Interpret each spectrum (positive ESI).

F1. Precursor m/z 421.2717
57.070; 14 <C4H9+>,
67.055; 4,
69.070; 4,
71.086; 17 <C5H11+>,
81.070; 11 <C6H9+>,
83.086; 8 <C6H11+>,
85.101; 11 <C6H13+>,
95.086; 22 <C7H11+>,
97.101; 10 <C7H13+>,
98.984; 25 <H4O4P+>,
109.101; 11 <C8H13+>,
155.011; 100 <C3H8O5P+>,
267.269; 3
Interpretation: Best ion formula, uncertain: C21H42O6P+. Class: Glycerophospholipids. Estimated probability 0.74. tR 408 s.
Chance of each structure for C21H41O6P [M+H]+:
41% CPA(18:0/0:0), CCCCCCCCCCCCCCCCCC(=O)OCC1COP(=O)(O)O1
59% none of these

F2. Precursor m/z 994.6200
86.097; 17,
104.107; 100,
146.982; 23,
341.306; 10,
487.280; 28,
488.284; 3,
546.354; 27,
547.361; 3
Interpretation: By mass alone: 104.107 C5H14NO+, 86.097 C5H12N+. No confident formula. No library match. tR 409 s.

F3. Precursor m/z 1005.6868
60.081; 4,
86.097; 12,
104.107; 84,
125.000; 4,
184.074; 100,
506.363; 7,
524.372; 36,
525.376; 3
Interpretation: By mass alone: 104.107 C5H14NO+, 86.097 C5H12N+. No confident formula. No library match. tR 410 s.

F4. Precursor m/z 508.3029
57.070; 4,
71.086; 3,
81.070; 3,
85.101; 3,
86.097; 12 <C5H12N+>,
87.100; 2,
88.039; 100 <C3H6NO2+>,
95.086; 5 <C7H11+>,
97.101; 3,
98.984; 4 <H4O4P+>,
104.107; 5 <C5H14NO+>,
125.000; 3,
155.011; 29 <C3H8O5P+>,
163.016; 3,
184.074; 2,
267.268; 2,
367.320; 5 <C23H43O3+>,
421.271; 4
Interpretation: Best ion formula, uncertain: C24H47NO8P+. Class: Glycerophospholipids. Estimated probability 0.81. tR 410 s.

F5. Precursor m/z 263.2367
57.070; 12 <C4H9+>,
67.055; 35 <C5H7+>,
69.070; 20 <C5H9+>,
71.086; 8 <C5H11+>,
79.055; 11 <C6H7+>,
81.034; 8 <C5H5O+>,
81.070; 58 <C6H9+>,
83.086; 18 <C6H11+>,
91.054; 12 <C7H7+>,
93.070; 18 <C7H9+>,
95.049; 8 <C6H7O+>,
95.086; 54 <C7H11+>,
97.065; 10 <C6H9O+>,
97.101; 11 <C7H13+>,
99.081; 8 <C6H11O+>,
105.070; 8 <C8H9+>,
107.085; 14 <C8H11+>,
109.101; 36 <C8H13+>,
111.080; 10 <C7H11O+>,
119.085; 11 <C9H11+>,
121.101; 22 <C9H13+>,
123.081; 9 <C8H11O+>,
123.117; 17 <C9H15+>,
133.101; 20 <C10H13+>,
135.117; 11 <C10H15+>,
137.096; 14 <C9H13O+>,
137.133; 10 <C10H17+>,
147.117; 18 <C11H15+>,
149.133; 8 <C11H17+>,
151.148; 8 <C11H19+>,
161.132; 13 <C12H17+>,
163.148; 9 <C12H19+>,
175.148; 9 <C13H19+ (loss of C5H12O)>,
189.164; 5 <C14H21+ (loss of C4H10O)>,
245.227; 26 <C18H29+ (loss of H2O)>,
263.237; 100 <precursor>
Interpretation: Ion formula C18H31O+; adduct and structure open. Class: Fatty Acyls. Estimated probability 1.00. tR 410 s.

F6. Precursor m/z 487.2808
57.070; 14 <C4H9+>,
71.086; 6 <C5H11+>,
81.070; 5 <C6H9+>,
91.931; 5,
95.086; 6 <C7H11+>,
98.984; 14,
119.085; 5 <C9H11+>,
121.102; 6 <C9H13+>,
127.016; 9,
129.055; 4 <C6H9O3+>,
133.101; 8 <C10H13+>,
145.102; 4 <C11H13+>,
146.982; 56 <C2H5NaO4P+>,
161.133; 5 <C12H17+>,
168.958; 7,
171.117; 4 <C13H15+>,
183.043; 6,
186.968; 50,
189.165; 5 <C14H21+>,
201.053; 4,
203.181; 14 <C15H23+>,
204.979; 16,
210.968; 4,
224.984; 15,
235.765; 5,
242.994; 6,
269.227; 22 <C20H29+>,
287.238; 19 <C20H31O+>,
319.195; 17,
337.205; 15,
341.307; 22 <C21H41O3+>,
361.274; 20,
427.194; 4,
455.191; 5,
473.198; 26,
487.280; 100 <precursor>
Interpretation: C23H45NaO7P+; most likely C23H45O7P as [M+Na]+. No structure assigned. This scan alone may not settle the call. Estimated probability 0.73. tR 413 s.
Chance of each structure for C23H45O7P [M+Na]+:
9% CCCCCCCCCCCCCCCCCC(=O)OCC(O)COP1(=O)OCCO1 (in silico)
6% C=COP(=O)(O)OCC(CO)OC(=O)CCCCCCCCCCCCCCCCC
85% none of these

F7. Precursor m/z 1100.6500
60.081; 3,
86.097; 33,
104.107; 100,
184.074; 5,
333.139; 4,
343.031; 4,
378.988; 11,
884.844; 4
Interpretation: By mass alone: 104.107 C5H14NO+, 86.097 C5H12N+. No confident formula. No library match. tR 413 s.

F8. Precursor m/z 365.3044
55.055; 30 <C4H7+>,
57.034; 21 <C3H5O+>,
57.070; 4 <C4H9+>,
67.055; 51 <C5H7+>,
69.070; 56 <C5H9+>,
72.059; 4,
79.055; 8 <C6H7+>,
81.070; 70 <C6H9+>,
83.086; 25 <C6H11+>,
93.070; 17 <C7H9+>,
95.086; 80 <C7H11+>,
97.064; 4 <C6H9O+>,
97.101; 18 <C7H13+>,
105.070; 4 <C8H9+>,
107.086; 18 <C8H11+>,
109.101; 34 <C8H13+>,
119.085; 4 <C9H11+>,
121.101; 18 <C9H13+>,
123.117; 19 <C9H15+>,
133.101; 4 <C10H13+>,
135.117; 9 <C10H15+>,
147.117; 5 <C11H15+>,
159.139; 4,
276.822; 4,
281.326; 4,
300.862; 5,
365.306; 100 <precursor>
Interpretation: Best ion formula, uncertain: C23H41O3+. Estimated probability 0.74. tR 415 s.

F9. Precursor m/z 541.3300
56.050; 25 <C3H6N+>,
71.086; 5 <C5H11+>,
98.031; 4,
102.055; 100 <C4H8NO2+>,
103.058; 6,
104.107; 39 <C5H14NO+>,
120.066; 21 <C4H10NO3+>,
131.921; 4,
155.011; 19,
184.074; 5,
341.305; 27 <C21H41O3+>,
342.308; 7,
371.698; 5,
413.302; 4 <C22H41N2O5+>,
484.496; 5,
541.336; 21 <precursor>
Interpretation: Best ion formula, uncertain: C28H49N2O6S+. Estimated probability 0.63. tR 416 s.
Chance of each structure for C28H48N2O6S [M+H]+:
12% CC(=O)NCC(C)(O)C(=O)OC1CC2CCC1(CS(=O)(=O)N(C1CCCCC1)C1CCCCC1)C2(C)C
3% CCCCCC=CCC=CCCCCCCCC(=O)NC(CCC(=O)O)C(=O)NC(CCSC)C(=O)O (in silico)
85% none of these

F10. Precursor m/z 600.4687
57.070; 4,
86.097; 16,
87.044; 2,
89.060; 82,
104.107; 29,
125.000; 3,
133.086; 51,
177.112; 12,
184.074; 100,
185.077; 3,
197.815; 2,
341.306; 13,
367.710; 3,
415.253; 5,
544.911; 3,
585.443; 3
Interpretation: By mass alone: 133.086 C6H13O3+, 104.107 C5H14NO+, 89.060 C4H9O2+, 86.097 C5H12N+. No confident formula. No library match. tR 416 s.

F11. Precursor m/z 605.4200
61.030; 6,
71.103; 6,
86.097; 12 <C5H12N+>,
104.107; 50 <C5H14NO+>,
109.884; 6,
178.041; 7,
185.991; 8,
225.270; 7,
597.496; 8,
605.424; 100 <precursor>
Interpretation: Best ion formula, uncertain: C35H58N4NaOS+. This scan alone may not settle the call. Estimated probability 0.72. tR 416 s.

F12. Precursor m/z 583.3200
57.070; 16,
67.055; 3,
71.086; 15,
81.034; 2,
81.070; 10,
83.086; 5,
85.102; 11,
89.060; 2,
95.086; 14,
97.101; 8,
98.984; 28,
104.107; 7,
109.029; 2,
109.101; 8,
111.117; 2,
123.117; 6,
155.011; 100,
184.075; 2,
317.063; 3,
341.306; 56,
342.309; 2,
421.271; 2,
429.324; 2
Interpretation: By mass alone: 123.117 C9H15+, 109.101 C8H13+, 104.107 C5H14NO+, 97.101 C7H13+, 95.086 C7H11+, 85.102 C6H13+, 81.070 C6H9+, 71.086 C5H11+, 57.070 C4H9+. No confident formula. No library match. tR 416 s.

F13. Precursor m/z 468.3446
57.034; 13 <C3H5O+>,
57.070; 21 <C4H9+>,
62.061; 100 <C2H8NO+>,
71.086; 24 <C5H11+>,
75.044; 59 <C3H7O2+>,
85.101; 20 <C6H13+>,
89.060; 21,
97.101; 3,
98.984; 28 <H4O4P+>,
124.016; 5 <C2H7NO3P+>,
133.086; 11,
142.027; 8 <C2H9NO4P+>,
155.010; 14 <C3H8O5P+>,
173.021; 5 <C3H10O6P+>,
177.112; 2,
183.042; 5 <C5H12O5P+>,
283.175; 7,
313.274; 2,
327.326; 11 <C21H43O2+>,
425.303; 18 <C21H46O6P+ (loss of C2H5N)>
Interpretation: Probably LPE O-18:0, C23H50NO6P, as [M+H]+. Estimated probability 0.71. tR 417 s.

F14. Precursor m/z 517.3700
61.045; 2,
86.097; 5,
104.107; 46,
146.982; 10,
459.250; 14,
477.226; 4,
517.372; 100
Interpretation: By mass alone: 104.107 C5H14NO+, 86.097 C5H12N+. No confident formula. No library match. tR 418 s.

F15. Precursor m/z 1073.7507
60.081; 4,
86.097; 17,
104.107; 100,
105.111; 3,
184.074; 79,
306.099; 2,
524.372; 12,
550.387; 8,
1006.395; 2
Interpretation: By mass alone: 104.107 C5H14NO+, 86.097 C5H12N+. No confident formula. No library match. tR 419 s.

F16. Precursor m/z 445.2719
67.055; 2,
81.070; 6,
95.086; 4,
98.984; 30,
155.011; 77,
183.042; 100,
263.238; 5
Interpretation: Ranked ion formulas (unconfirmed): C23H42O6P+ (score 0.66, explains 88%). The first would be C23H41O6P as [M+H]+. If C23H42O6P+: fragments: 263.238 C18H31O+, 183.042 C5H12O5P+, 155.011 C3H8O5P+, 98.984 H4O4P+, 95.086 C7H11+, 81.070 C6H9+. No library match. tR 420 s.

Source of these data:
Organism: Mus musculus
Mass spectrometer: Q Exactive
Preparation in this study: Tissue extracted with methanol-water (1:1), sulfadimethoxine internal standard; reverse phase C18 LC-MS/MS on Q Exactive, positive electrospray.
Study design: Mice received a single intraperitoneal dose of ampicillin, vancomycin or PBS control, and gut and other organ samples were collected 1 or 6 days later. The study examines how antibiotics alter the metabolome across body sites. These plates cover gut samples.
Material: jejunum
Extract: methanol-water (1:1)
Method: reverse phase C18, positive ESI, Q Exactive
Data set: ABX 3D Mouse Plates 1-16
Repository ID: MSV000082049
